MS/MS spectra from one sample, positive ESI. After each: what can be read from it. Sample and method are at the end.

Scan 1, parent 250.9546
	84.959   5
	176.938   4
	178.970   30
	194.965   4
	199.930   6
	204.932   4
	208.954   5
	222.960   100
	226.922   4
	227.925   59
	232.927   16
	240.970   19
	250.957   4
Reads as inorganic or metal-containing ion. Observed at 34 s.

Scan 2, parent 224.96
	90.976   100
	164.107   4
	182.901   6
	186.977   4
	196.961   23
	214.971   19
Reads as inorganic or metal-containing ion. Observed at 36 s.

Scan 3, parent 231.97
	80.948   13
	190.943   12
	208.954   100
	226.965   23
Reads as inorganic or metal-containing ion. Observed at 36 s.

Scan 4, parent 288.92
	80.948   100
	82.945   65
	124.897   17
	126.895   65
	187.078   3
Reads as inorganic or metal-containing ion. Observed at 37 s.

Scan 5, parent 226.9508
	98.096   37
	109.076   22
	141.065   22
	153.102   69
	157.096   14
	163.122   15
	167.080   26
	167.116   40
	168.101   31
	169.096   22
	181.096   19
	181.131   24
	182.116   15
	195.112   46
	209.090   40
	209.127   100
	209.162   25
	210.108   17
Reads as salt cluster ion (C3HO4F3Na3+). A better scan would help confirm this. Observed at 38 s.

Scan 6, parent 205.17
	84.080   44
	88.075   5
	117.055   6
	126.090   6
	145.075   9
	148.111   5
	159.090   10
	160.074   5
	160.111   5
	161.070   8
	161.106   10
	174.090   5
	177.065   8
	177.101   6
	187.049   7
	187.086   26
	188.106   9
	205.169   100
Low-mass fragments fit 161.106 C10H13N2+, 160.111 C11H14N+, 148.111 C10H14N+, 84.080 C5H10N+. Often a marker: 84.080 (lysine or pipecolate immonium); isomers are possible. Observed at 39 s.

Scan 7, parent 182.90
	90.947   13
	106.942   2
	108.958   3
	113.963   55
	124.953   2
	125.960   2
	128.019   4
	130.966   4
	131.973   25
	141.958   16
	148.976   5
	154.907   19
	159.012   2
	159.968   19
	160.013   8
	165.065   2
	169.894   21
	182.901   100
Reads as inorganic or metal-containing ion. Observed at 43 s.

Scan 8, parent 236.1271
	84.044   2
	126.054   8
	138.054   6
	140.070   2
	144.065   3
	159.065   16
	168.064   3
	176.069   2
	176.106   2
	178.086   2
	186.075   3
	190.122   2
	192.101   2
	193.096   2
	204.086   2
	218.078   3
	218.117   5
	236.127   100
Low-mass fragments fit 144.065 C6H10NO3+, 140.070 C7H10NO2+, 138.054 C7H8NO2+, 126.054 C6H8NO2+, 84.044 C4H6NO+. Often a marker: 84.044 (glutamate or glutamine fragment); isomers are possible. Observed at 43 s.

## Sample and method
Source given for the study: environmental samples
MS platform: Q Exactive
Study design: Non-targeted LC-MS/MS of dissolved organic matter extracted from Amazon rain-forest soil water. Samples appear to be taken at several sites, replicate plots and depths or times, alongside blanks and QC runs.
Sample: material: soil dissolved organic matter; extract: solid phase extraction (PPL), methanol; setting: Amazon rain-forest soil; method: C18 reverse phase, positive mode, Q Exactive
Data set: Soil DOM
